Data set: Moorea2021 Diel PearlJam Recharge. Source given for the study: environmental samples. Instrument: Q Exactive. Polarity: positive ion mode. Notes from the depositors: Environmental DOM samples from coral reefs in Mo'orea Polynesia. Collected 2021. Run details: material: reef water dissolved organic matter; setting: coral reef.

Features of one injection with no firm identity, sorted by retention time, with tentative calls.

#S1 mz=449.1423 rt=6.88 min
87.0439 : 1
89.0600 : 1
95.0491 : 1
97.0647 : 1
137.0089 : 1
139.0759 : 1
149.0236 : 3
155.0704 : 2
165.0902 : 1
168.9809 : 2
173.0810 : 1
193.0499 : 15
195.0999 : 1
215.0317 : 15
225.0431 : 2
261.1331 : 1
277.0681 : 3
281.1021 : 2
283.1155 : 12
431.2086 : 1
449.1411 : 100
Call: Ion C20H26NaO10+, likely [M+Na]+ of C20H26O10; structure open. Confidence 0.85.
Peaks:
  m/z 87.0439 C4H7O2+
  m/z 89.0600 C4H9O2+
  m/z 95.0491 C6H7O+
  m/z 97.0647 C6H9O+
  m/z 137.0089 C3H5O6+
  m/z 139.0759 C8H11O2+
  m/z 149.0236 C8H5O3+
  m/z 155.0704 C8H11O3+
  m/z 173.0810 C8H13O4+
  m/z 193.0499 C10H9O4+
  m/z 195.0999 C9H16NaO3+
  m/z 215.0317 C10H8NaO4+
  m/z 261.1331 C12H21O6+
  m/z 277.0681 C12H14NaO6+
  m/z 281.1021 C14H17O6+
  m/z 283.1155 C12H20NaO6+
  m/z 449.1411 precursor
Possible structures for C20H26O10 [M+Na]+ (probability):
  O=C(O)CCCCC(=O)OCCOCCOCCOC(=O)c1ccc(C(=O)O)cc1 (in silico): 0.12
  something else: 0.88

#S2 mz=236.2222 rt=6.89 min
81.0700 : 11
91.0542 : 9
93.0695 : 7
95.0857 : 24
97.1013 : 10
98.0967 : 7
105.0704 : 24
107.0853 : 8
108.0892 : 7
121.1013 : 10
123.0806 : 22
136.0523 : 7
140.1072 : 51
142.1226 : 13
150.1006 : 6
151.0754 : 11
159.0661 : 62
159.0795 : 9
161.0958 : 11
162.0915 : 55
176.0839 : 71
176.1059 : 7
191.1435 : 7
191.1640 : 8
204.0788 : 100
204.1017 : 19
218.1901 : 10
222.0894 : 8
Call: No confident formula. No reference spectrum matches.

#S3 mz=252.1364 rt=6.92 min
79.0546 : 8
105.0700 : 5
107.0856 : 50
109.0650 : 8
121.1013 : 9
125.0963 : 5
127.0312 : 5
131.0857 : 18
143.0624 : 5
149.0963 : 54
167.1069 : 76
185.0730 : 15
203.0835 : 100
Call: Best ion formula, uncertain: C11H23ClNO3+. Confidence 0.67.
Peaks:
  m/z 79.0546 C6H7+
  m/z 105.0700 C8H9+
  m/z 107.0856 C8H11+
  m/z 109.0650 C7H9O+
  m/z 121.1013 C9H13+
  m/z 125.0963 C8H13O+
  m/z 127.0312 C7H8Cl+
  m/z 131.0857 C10H11+
  m/z 143.0624 C8H12Cl+
  m/z 185.0730 C10H14ClO+ (loss of CH9NO2)
  m/z 203.0835 C10H16ClO2+ (loss of CH7NO)

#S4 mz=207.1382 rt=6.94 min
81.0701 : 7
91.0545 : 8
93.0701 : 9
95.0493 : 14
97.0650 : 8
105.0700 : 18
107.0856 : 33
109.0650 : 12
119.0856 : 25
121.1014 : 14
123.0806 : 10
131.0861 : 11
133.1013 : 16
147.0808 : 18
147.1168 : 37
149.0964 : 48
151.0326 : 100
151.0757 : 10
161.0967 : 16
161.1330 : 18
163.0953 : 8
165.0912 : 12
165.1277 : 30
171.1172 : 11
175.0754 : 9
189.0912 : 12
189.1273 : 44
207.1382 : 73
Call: The ion is C13H19O2+. Confidence 1.00.
Peaks:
  m/z 81.0701 C6H9+
  m/z 91.0545 C7H7+
  m/z 93.0701 C7H9+
  m/z 95.0493 C6H7O+
  m/z 97.0650 C6H9O+
  m/z 105.0700 C8H9+
  m/z 107.0856 C8H11+
  m/z 109.0650 C7H9O+ (loss of C6H10O)
  m/z 119.0856 C9H11+ (loss of C4H8O2)
  m/z 121.1014 C9H13+ (loss of C4H6O2)
  m/z 123.0806 C8H11O+ (loss of C5H8O)
  m/z 131.0861 C10H11+ (loss of C3H8O2)
  m/z 133.1013 C10H13+ (loss of C3H6O2)
  m/z 147.0808 C10H11O+ (loss of C3H8O)
  m/z 147.1168 C11H15+ (loss of C2H4O2)
  m/z 149.0964 C10H13O+ (loss of C3H6O)
  m/z 151.0757 C9H11O2+ (loss of C4H8)
  m/z 161.0967 C11H13O+ (loss of C2H6O)
  m/z 161.1330 C12H17+ (loss of CH2O2)
  m/z 165.0912 C10H13O2+ (loss of C3H6)
  m/z 165.1277 C11H17O+ (loss of C2H2O)
  m/z 171.1172 C13H15+ (loss of 2 H2O)
  m/z 189.1273 C13H17O+ (loss of H2O)
  m/z 207.1382 precursor

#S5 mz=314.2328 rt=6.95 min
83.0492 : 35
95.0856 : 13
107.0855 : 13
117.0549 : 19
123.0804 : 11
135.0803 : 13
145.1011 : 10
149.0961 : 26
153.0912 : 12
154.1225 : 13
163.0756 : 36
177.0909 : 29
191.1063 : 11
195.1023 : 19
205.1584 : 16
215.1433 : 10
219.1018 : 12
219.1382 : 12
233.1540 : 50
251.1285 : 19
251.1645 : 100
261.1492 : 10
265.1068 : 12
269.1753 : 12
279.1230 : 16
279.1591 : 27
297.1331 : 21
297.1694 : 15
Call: Ion C17H32NO4+, likely [M+NH4]+ of C17H28O4; structure open. Confidence 0.82.
Peaks:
  m/z 83.0492 C5H7O+
  m/z 95.0856 C7H11+
  m/z 107.0855 C8H11+
  m/z 117.0549 C5H9O3+
  m/z 123.0804 C8H11O+
  m/z 135.0803 C9H11O+
  m/z 145.1011 C11H13+
  m/z 149.0961 C10H13O+
  m/z 153.0912 C9H13O2+
  m/z 154.1225 C9H16NO+
  m/z 163.0756 C10H11O2+
  m/z 205.1584 C14H21O+
  m/z 215.1433 C15H19O+ (loss of C2H13NO3)
  m/z 219.1382 C14H19O2+ (loss of C3H13NO2)
  m/z 233.1540 C15H21O2+ (loss of C2H11NO2)
  m/z 251.1645 C15H23O3+ (loss of C2H9NO)
  m/z 269.1753 C15H25O4+ (loss of C2H7N)

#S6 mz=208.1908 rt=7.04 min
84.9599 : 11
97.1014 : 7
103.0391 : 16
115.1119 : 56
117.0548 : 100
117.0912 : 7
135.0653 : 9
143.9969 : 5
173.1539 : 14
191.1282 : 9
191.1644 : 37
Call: Ion C10H26NO3+, likely [M+NH4]+ of C10H22O3; structure open.

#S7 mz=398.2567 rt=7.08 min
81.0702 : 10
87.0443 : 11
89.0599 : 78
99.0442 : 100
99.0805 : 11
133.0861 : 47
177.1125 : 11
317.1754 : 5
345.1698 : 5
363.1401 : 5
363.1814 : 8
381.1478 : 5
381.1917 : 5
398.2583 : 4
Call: Fragments with one fitting formula: 133.0861 C6H13O3+, 99.0805 C6H11O+, 99.0442 C5H7O2+, 89.0599 C4H9O2+, 87.0443 C4H7O2+, 81.0702 C6H9+. Possible markers: 133.0861 (polyethylene glycol unit), 89.0599 (polyethylene glycol unit). No confident formula. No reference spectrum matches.

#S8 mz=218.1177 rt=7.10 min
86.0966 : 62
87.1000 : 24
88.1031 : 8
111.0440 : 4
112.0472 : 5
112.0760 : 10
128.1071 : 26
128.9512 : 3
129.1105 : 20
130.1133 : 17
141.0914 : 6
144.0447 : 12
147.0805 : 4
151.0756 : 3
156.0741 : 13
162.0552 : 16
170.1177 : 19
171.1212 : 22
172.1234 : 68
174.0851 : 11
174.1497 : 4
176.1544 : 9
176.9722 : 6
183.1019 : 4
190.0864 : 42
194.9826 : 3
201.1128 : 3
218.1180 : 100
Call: Best ion formula, uncertain: C13H16NO2+.

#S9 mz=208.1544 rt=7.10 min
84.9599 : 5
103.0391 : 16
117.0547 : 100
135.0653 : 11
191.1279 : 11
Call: Ion C9H22NO4+, likely [M+NH4]+ of C9H18O4; structure open. Some main peaks are unassigned, so the spectrum may be mixed.

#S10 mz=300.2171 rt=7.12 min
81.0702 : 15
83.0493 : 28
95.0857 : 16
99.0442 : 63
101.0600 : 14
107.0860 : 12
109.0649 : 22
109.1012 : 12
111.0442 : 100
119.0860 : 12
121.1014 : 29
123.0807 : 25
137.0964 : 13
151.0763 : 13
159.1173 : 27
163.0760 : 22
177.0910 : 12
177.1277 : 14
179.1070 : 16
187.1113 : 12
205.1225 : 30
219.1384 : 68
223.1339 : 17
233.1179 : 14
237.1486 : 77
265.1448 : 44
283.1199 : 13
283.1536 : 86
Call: Ion C16H30NO4+, likely [M+NH4]+ of C16H26O4; structure open. Confidence 0.85.
Peaks:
  m/z 81.0702 C6H9+
  m/z 83.0493 C5H7O+
  m/z 95.0857 C7H11+
  m/z 99.0442 C5H7O2+
  m/z 101.0600 C5H9O2+
  m/z 107.0860 C8H11+
  m/z 109.0649 C7H9O+
  m/z 109.1012 C8H13+
  m/z 111.0442 C6H7O2+
  m/z 119.0860 C9H11+
  m/z 121.1014 C9H13+
  m/z 123.0807 C8H11O+
  m/z 137.0964 C9H13O+
  m/z 151.0763 C9H11O2+
  m/z 159.1173 C12H15+
  m/z 163.0760 C10H11O2+
  m/z 187.1113 C13H15O+
  m/z 205.1225 C13H17O2+ (loss of C3H13NO2)
  m/z 219.1384 C14H19O2+ (loss of C2H11NO2)
  m/z 223.1339 C13H19O3+ (loss of C3H11NO)
  m/z 237.1486 C14H21O3+ (loss of C2H9NO)

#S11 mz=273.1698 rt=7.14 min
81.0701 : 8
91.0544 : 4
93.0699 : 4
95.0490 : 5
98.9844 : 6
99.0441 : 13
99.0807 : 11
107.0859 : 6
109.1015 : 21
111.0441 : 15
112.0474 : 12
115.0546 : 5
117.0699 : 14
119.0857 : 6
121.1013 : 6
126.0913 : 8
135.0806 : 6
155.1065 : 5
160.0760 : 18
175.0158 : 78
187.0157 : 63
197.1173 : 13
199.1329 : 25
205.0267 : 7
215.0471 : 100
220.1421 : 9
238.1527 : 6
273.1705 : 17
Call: Best ion formula, uncertain: C14H25O5+. Another ion of the same compound would help confirm this. Some main peaks are unassigned, so the spectrum may be mixed.

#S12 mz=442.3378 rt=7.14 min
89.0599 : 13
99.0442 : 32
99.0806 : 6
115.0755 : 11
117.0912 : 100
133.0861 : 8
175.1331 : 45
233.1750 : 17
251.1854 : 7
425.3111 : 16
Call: [M+NH4]+ of C21H44O8; a weak lead is PPG (7), CC(O)COC(C)COC(C)COC(C)COC(C)COC(C)COC(C)CO or something close to it. Confidence 0.56.
Peaks:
  m/z 89.0599 C4H9O2+
  m/z 99.0442 C5H7O2+
  m/z 99.0806 C6H11O+
  m/z 115.0755 C6H11O2+
  m/z 117.0912 C6H13O2+
  m/z 133.0861 C6H13O3+
  m/z 175.1331 C9H19O3+
  m/z 233.1750 C12H25O4+
  m/z 251.1854 C12H27O5+
  m/z 425.3111 C21H45O8+ (loss of NH3)
Possible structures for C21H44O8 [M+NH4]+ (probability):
  PPG (7), CC(O)COC(C)COC(C)COC(C)COC(C)COC(C)COC(C)CO: 0.08
  OCCCOCCCOCCCOCCCOCCCOCCCOCCCO: 0.03
  something else: 0.89

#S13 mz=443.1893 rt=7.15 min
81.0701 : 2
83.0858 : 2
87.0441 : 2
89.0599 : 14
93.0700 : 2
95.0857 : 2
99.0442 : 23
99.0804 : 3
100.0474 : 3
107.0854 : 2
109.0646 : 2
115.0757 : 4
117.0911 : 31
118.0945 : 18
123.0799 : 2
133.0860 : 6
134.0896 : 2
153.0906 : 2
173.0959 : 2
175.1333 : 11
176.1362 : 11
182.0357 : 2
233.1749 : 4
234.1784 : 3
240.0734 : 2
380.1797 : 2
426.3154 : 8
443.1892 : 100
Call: Ion C19H32NaO10+, likely [M+Na]+ of C19H32O10; structure open. This scan alone may not settle the call. Confidence 0.71.
Peaks:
  m/z 81.0701 C6H9+
  m/z 83.0858 C6H11+
  m/z 87.0441 C4H7O2+
  m/z 89.0599 C4H9O2+
  m/z 93.0700 C7H9+
  m/z 95.0857 C7H11+
  m/z 99.0442 C5H7O2+
  m/z 99.0804 C6H11O+
  m/z 107.0854 C8H11+
  m/z 109.0646 C7H9O+
  m/z 115.0757 C6H11O2+
  m/z 117.0911 C6H13O2+
  m/z 123.0799 C8H11O+
  m/z 133.0860 C6H13O3+
  m/z 153.0906 C9H13O2+
  m/z 173.0959 C12H13O+
  m/z 175.1333 C9H19O3+
  m/z 233.1749 C12H25O4+
  m/z 443.1892 precursor

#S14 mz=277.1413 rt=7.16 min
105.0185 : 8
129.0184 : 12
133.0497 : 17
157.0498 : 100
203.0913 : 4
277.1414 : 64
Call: Best ion formula, uncertain: C14H22NaO4+. Another ion of the same compound would help confirm this. Confidence 0.75.
Peaks:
  m/z 105.0185 C3H5O4+
  m/z 129.0184 C5H5O4+
  m/z 133.0497 C5H9O4+
  m/z 157.0498 C7H9O4+
  m/z 277.1414 precursor

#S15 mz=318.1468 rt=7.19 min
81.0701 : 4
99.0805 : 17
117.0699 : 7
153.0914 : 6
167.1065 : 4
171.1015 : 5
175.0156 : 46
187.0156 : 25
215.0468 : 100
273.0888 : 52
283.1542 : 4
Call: Losses from the precursor: C2H7N to 273.0888. Ranked ion formulas (unconfirmed): C14H25NO5P+ 0.73. The first would be C14H24NO5P as [M+H]+. Assuming C14H25NO5P+: peaks explained: 273.0888 C12H18O5P+, 215.0468 C9H12O4P+, 187.0156 C7H8O4P+, 175.0156 C6H8O4P+, 167.1065 C10H15O2+, 153.0914 C9H13O2+, 117.0699 C9H9+, 99.0805 C6H11O+, 81.0701 C6H9+. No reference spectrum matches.
